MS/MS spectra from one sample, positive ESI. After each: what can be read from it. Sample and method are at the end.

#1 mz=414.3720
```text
Peak: 69.070 / 11 C5H9+
Peak: 81.070 / 28 C6H9+
Peak: 83.086 / 11 C6H11+
Peak: 93.070 / 12 C7H9+
Peak: 95.085 / 38 C7H11+
Peak: 97.101 / 15 C7H13+
Peak: 107.085 / 20 C8H11+
Peak: 109.101 / 28 C8H13+
Peak: 119.085 / 16 C9H11+
Peak: 121.101 / 28
Peak: 123.117 / 12 C9H15+
Peak: 135.117 / 28 C10H15+
Peak: 147.117 / 13 C11H15+
Peak: 149.133 / 22 C11H17+
Peak: 156.138 / 18 C9H18NO+
Peak: 163.148 / 13 C12H19+
Peak: 277.217 / 12
Peak: 278.219 / 23
Peak: 368.303 / 13
Peak: 396.294 / 13
Peak: 397.349 / 16
Peak: 414.373 / 100 C28H48NO+ (precursor)
```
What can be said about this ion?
Ion formula probably C28H48NO+. This spectrum alone may not be enough to confirm it. Eluted at 7.4 min.
Ranked candidates for C28H47NO [M+H]+: CCC=CCC=CCC=CCC=CCC=CCCCC(=O)N(CCCC)CCCC (in silico), p=0.07 | CCC=CCC=CCC=CCC=CCC=CCCCC(=O)NCCCCCCCC (in silico), p=0.03 | something else, p=0.90

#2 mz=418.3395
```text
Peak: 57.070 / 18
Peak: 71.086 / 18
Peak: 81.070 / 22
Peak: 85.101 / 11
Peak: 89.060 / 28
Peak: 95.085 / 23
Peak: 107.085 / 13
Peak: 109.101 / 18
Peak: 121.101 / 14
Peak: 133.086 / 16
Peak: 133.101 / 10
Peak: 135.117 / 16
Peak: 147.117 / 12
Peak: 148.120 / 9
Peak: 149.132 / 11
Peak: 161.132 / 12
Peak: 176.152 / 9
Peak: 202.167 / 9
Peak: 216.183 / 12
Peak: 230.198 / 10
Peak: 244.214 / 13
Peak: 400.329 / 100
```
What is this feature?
Ion formula C27H45O3+; adduct and structure open. Class: Steroids and steroid derivatives. What was isolated is the M+1 isotope of that ion. Eluted at 6.9 min.

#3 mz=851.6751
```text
Peak: 81.070 / 9 C6H9+
Peak: 95.085 / 11 C7H11+
Peak: 107.085 / 6 C8H11+
Peak: 109.101 / 8 C8H13+
Peak: 121.101 / 7
Peak: 133.101 / 5
Peak: 135.117 / 9 C10H15+
Peak: 147.117 / 8 C11H15+
Peak: 149.132 / 9 C11H17+
Peak: 161.132 / 8 C12H17+
Peak: 175.148 / 7 C13H19+
Peak: 189.163 / 7 C14H21+
Peak: 201.163 / 6 C15H21+
Peak: 203.179 / 6 C15H23+
Peak: 215.179 / 10 C16H23+
Peak: 229.195 / 9 C17H25+
Peak: 237.185 / 7 C15H25O2+
Peak: 243.210 / 11 C18H27+
Peak: 263.200 / 7 C17H27O2+
Peak: 289.216 / 6 C19H29O2+
Peak: 381.315 / 6 C27H41O+
Peak: 399.325 / 100 C27H43O2+
```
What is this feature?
Ion formula probably C54H91O7+. This ion alone may not settle the call. Eluted at 6.8 min.

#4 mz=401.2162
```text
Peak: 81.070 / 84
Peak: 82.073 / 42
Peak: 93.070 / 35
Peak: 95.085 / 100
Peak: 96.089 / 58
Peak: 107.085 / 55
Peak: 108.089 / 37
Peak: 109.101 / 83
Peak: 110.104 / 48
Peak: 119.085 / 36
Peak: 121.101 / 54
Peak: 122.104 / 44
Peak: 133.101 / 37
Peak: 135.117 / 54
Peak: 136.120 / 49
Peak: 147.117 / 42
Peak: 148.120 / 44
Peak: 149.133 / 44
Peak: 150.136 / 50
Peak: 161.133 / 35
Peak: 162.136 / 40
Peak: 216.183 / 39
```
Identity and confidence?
Ion formula probably C20H33O8+. Eluted at 6.8 min.

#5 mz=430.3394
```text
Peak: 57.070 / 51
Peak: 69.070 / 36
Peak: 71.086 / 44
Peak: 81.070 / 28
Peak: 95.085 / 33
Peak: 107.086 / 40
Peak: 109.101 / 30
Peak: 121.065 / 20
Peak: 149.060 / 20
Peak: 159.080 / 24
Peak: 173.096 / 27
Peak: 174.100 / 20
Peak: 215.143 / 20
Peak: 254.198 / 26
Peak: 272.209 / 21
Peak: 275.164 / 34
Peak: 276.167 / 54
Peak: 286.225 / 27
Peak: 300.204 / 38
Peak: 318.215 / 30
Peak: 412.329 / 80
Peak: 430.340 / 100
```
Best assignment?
C28H45O3+; most likely C28H44O3 as [M+H]+. No structure assigned. What was isolated is the M+1 isotope of that ion. Eluted at 7.0 min.

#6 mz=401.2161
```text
Peak: 57.070 / 14 C4H9+
Peak: 69.070 / 9 C5H9+
Peak: 81.070 / 15 C6H9+
Peak: 83.086 / 14 C6H11+
Peak: 95.085 / 17 C7H11+
Peak: 97.101 / 10 C7H13+
Peak: 107.085 / 13 C8H11+
Peak: 109.101 / 13 C8H13+
Peak: 121.101 / 13
Peak: 123.008 / 29
Peak: 123.116 / 10 C9H15+
Peak: 133.100 / 9
Peak: 141.018 / 77 C6H5O4+
Peak: 147.116 / 11 C11H15+
Peak: 159.029 / 51 C6H7O5+
Peak: 159.116 / 8 C12H15+
Peak: 169.013 / 51 C7H5O5+
Peak: 187.024 / 100 C7H7O6+
Peak: 187.148 / 25 C14H19+
Peak: 215.019 / 25 C8H7O7+ (C12H26O lost)
Peak: 365.317 / 8
Peak: 383.332 / 30
```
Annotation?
C20H33O8+; most likely C20H32O8 as [M+H]+. No structure assigned. Class: Carboxylic acids and derivatives. Eluted at 7.5 min.
Ranked candidates for C20H32O8 [M+H]+: CC(C)(C)OC(=O)CC1(C(=O)OC(C)(C)C)OC(=O)CC1C(=O)OC(C)(C)C, p=0.06 | CCCCOC(=O)CC(C(=O)OCCCC)=C(CC(=O)O)C(=O)OCCCC (in silico), p=0.05 | something else, p=0.89

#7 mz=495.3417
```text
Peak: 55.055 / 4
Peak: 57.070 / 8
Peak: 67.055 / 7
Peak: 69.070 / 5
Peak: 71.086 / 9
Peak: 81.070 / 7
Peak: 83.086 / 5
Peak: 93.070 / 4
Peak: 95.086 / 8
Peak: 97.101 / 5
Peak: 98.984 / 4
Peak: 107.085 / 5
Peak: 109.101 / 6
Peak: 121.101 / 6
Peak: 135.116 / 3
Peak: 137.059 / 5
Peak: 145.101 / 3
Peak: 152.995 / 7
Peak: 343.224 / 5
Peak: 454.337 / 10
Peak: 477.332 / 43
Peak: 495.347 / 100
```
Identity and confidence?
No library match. Tentative formulas, best first: C27H47N2O6+ 0.83. If right, neutral C27H46N2O6, [M+H]+. If C27H47N2O6+: fragments: 477.332 C27H45N2O5+, 145.101 C11H13+, 137.059 C8H9O2+, 135.116 C10H15+, 109.101 C8H13+, 107.085 C8H11+, 97.101 C7H13+, 95.086 C7H11+, 93.070 C7H9+, 83.086 C6H11+, 81.070 C6H9+, 71.086 C5H11+, 69.070 C5H9+, 67.055 C5H7+, 57.070 C4H9+, 55.055 C4H7+. Losses from the precursor: H2O to 477.332. Eluted at 7.6 min.

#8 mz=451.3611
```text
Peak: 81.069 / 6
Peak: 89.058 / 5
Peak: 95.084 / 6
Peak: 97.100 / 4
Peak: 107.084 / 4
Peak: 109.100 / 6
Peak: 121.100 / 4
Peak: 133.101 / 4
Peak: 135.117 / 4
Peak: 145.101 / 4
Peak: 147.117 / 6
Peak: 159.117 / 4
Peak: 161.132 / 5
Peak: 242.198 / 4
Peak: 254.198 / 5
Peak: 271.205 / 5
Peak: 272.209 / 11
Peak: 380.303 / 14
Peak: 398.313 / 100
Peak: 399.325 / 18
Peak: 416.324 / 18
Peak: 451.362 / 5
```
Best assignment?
Ion formula probably C27H48NO4+. What was isolated is the M+1 isotope of that ion. Eluted at 6.9 min.

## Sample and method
Source given for the study: environmental samples
Acquired on: Q Exactive
Study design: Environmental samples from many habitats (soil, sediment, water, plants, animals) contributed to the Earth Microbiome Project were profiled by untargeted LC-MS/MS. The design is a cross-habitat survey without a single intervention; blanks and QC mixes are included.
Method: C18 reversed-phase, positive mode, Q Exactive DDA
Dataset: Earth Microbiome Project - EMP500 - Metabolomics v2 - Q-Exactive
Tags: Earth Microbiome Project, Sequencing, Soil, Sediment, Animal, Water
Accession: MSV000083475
